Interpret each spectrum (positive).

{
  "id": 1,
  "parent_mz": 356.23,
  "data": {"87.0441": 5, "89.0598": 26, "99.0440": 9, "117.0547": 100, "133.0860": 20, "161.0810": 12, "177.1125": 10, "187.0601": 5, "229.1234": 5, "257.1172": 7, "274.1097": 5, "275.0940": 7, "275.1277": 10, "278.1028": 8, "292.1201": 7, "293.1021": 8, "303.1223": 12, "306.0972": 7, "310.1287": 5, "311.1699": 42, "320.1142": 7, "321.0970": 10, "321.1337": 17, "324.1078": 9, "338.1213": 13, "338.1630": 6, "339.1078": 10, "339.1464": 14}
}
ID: Small ions: 133.0860 C6H13O3+, 117.0547 C5H9O3+, 99.0440 C5H7O2+, 89.0598 C4H9O2+. Observed at 3.8 min.

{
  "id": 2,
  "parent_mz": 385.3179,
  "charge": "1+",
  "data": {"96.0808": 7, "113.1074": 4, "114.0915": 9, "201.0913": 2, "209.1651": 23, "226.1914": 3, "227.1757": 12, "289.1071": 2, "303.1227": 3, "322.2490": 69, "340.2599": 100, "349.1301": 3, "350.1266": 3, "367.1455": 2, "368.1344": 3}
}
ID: Small ions: 114.0915 C6H12NO+, 96.0808 C6H10N+. Observed at 3.7 min.

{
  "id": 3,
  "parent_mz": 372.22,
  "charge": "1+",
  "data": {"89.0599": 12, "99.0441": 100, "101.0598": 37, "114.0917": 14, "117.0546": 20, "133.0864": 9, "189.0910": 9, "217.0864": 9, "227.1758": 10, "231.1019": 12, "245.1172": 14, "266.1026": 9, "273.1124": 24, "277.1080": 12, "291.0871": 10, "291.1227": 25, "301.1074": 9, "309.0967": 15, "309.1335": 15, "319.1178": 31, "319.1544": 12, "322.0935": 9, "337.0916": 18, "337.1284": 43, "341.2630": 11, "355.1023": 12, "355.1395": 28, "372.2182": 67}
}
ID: Small ions: 133.0864 C6H13O3+, 117.0546 C5H9O3+, 114.0917 C6H12NO+, 101.0598 C5H9O2+, 99.0441 C5H7O2+, 89.0599 C4H9O2+. Observed at 3.7 min.

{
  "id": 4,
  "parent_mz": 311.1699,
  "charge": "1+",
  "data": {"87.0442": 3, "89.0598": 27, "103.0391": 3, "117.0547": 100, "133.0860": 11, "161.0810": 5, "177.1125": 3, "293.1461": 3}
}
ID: Small ions: 133.0860 C6H13O3+, 117.0547 C5H9O3+, 89.0598 C4H9O2+. Observed at 3.7 min.

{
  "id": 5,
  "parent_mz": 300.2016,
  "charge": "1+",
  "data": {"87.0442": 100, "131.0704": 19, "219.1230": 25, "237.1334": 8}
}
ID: Small ions: 87.0442 C4H7O2+. Observed at 3.7 min.

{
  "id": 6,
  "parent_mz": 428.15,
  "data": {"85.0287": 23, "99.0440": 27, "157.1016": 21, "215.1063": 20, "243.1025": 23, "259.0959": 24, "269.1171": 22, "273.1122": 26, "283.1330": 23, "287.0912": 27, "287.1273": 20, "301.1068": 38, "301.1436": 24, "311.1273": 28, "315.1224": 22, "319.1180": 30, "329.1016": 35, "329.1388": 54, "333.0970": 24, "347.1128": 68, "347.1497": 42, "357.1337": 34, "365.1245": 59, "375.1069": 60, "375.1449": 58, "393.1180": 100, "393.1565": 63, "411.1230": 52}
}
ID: Small ions: 157.1016 C12H13+, 99.0440 C5H7O2+, 85.0287 C4H5O2+. Observed at 3.8 min.

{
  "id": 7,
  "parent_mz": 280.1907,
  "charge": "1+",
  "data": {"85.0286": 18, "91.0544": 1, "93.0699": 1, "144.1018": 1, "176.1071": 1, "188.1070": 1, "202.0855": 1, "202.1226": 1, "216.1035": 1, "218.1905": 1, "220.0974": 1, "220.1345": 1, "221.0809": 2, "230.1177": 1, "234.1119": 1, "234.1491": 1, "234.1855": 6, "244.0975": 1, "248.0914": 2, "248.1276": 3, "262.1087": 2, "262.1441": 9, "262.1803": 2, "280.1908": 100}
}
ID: Small ions: 91.0544 C7H7+, 85.0286 C4H5O2+. Observed at 3.7 min.

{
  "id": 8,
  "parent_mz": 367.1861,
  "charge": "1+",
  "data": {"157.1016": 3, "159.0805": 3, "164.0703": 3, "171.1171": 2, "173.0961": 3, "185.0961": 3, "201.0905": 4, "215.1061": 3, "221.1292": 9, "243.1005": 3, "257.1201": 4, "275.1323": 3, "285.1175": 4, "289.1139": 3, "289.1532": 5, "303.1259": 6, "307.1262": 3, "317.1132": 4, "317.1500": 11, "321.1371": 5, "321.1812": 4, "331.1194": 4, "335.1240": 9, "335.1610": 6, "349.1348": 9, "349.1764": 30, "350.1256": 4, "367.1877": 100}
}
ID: Small ions: 171.1171 C13H15+, 157.1016 C12H13+. Observed at 3.9 min.

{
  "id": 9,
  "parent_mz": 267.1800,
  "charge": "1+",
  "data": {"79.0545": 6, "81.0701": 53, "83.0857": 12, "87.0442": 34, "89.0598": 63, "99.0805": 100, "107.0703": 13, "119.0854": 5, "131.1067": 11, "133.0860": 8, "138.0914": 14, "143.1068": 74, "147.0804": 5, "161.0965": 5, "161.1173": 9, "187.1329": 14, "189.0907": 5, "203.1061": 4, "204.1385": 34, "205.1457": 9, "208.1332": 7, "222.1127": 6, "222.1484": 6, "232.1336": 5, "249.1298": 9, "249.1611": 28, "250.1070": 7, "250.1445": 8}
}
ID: Small ions: 161.1173 C8H17O3+, 138.0914 C8H12NO+, 133.0860 C6H13O3+, 131.1067 C7H15O2+, 107.0703 C4H11O3+, 89.0598 C4H9O2+. Observed at 3.8 min.

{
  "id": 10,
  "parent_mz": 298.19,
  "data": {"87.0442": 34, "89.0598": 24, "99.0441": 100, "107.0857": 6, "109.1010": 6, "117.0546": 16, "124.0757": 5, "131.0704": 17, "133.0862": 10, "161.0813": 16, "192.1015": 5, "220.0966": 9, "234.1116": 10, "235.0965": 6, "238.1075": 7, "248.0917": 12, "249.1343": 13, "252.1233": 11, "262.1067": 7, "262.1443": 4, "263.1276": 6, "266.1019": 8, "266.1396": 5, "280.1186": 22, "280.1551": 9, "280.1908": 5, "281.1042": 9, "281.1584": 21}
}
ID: Small ions: 133.0862 C6H13O3+, 109.1010 C8H13+, 107.0857 C8H11+, 89.0598 C4H9O2+, 87.0442 C4H7O2+. Observed at 3.8 min.

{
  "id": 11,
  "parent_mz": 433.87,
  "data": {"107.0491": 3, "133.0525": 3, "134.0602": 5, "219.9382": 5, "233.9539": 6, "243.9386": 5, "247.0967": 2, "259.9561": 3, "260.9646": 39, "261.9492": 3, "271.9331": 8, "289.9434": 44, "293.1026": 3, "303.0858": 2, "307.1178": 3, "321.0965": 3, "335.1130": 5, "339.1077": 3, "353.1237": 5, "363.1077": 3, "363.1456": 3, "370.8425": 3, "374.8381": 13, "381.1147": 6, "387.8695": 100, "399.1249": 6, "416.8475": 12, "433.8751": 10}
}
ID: Likely inorganic or metal-containing ion. Observed at 3.8 min.

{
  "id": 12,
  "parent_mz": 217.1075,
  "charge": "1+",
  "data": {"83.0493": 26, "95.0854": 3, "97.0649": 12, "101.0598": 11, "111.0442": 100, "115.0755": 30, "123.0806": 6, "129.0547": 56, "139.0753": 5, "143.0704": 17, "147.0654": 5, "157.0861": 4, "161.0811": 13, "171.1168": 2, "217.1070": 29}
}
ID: Small ions: 161.0811 C7H13O4+, 143.0704 C7H11O3+, 129.0547 C6H9O3+, 115.0755 C6H11O2+, 111.0442 C6H7O2+, 101.0598 C5H9O2+, 97.0649 C6H9O+, 83.0493 C5H7O+. Observed at 3.8 min.

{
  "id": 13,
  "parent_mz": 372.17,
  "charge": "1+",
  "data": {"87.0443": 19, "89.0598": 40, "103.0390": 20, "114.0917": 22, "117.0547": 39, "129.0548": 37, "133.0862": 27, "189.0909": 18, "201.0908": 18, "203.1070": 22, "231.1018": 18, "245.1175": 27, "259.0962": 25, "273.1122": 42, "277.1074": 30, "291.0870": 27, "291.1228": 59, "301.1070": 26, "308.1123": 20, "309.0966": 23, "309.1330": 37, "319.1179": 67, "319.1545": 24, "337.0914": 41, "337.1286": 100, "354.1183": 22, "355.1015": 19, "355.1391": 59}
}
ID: Likely metal adduct ion. Observed at 3.8 min.

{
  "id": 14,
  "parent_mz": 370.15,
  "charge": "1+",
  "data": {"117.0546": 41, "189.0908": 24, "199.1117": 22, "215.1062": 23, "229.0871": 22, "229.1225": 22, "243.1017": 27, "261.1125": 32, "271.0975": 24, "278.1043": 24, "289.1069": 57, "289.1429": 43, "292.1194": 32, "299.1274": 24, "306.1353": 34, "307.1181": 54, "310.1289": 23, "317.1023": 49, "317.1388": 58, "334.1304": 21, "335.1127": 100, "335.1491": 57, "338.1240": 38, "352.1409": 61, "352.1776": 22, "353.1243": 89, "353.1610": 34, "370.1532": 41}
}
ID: Small ions: 117.0546 C5H9O3+. Observed at 3.9 min.

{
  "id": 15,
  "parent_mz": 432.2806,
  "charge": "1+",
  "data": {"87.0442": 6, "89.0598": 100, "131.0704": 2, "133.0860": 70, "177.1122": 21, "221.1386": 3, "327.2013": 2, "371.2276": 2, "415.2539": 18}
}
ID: Small ions: 133.0860 C6H13O3+, 89.0598 C4H9O2+, 87.0442 C4H7O2+. Observed at 3.9 min.

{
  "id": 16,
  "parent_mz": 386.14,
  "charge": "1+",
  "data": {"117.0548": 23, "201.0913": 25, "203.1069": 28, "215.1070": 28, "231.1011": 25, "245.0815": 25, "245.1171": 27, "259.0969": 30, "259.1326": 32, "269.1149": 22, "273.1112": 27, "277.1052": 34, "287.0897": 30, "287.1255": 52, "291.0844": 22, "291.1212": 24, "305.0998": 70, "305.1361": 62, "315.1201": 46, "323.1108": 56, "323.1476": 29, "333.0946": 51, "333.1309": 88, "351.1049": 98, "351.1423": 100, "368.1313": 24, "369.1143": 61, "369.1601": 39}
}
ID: Likely metal adduct ion. A better scan would help confirm this. Observed at 3.8 min.

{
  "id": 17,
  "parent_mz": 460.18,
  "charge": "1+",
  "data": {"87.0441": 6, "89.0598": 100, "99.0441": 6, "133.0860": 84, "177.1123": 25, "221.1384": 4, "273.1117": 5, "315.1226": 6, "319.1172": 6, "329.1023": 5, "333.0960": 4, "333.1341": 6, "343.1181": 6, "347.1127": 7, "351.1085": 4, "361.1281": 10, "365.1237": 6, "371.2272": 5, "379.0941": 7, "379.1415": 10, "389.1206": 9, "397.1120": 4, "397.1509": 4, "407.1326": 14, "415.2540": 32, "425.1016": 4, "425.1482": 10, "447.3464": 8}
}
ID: Small ions: 133.0860 C6H13O3+, 99.0441 C5H7O2+, 89.0598 C4H9O2+, 87.0441 C4H7O2+. Observed at 3.8 min.

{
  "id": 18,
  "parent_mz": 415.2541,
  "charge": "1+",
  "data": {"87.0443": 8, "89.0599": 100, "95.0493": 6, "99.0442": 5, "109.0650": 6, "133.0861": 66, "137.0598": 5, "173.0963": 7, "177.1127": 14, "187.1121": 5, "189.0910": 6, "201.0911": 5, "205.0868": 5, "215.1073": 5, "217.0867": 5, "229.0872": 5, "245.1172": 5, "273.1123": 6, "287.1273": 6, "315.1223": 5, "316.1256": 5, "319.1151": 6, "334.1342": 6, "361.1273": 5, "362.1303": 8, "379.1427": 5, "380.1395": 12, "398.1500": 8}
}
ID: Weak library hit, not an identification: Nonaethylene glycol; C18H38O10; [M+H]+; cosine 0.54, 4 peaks. Small ions: 133.0861 C6H13O3+, 109.0650 C7H9O+, 95.0493 C6H7O+, 89.0599 C4H9O2+, 87.0443 C4H7O2+. Observed at 3.9 min.

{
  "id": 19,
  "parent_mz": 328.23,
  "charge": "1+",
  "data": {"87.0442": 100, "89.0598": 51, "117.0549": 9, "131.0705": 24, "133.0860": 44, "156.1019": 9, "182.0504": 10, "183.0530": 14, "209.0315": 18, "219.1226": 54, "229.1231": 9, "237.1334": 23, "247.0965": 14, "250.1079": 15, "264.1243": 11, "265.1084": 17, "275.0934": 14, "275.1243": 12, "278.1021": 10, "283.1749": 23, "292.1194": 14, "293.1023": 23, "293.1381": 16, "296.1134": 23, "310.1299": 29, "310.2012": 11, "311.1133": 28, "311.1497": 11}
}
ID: Small ions: 156.1019 C8H14NO2+, 117.0549 C5H9O3+, 89.0598 C4H9O2+, 87.0442 C4H7O2+. Observed at 3.7 min.

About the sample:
Source given for the study: environmental samples
Instrument: Q Exactive
Extract: solid-phase extraction (PPL)
Material: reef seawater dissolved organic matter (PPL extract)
Setting: coral reef, Moorea
Data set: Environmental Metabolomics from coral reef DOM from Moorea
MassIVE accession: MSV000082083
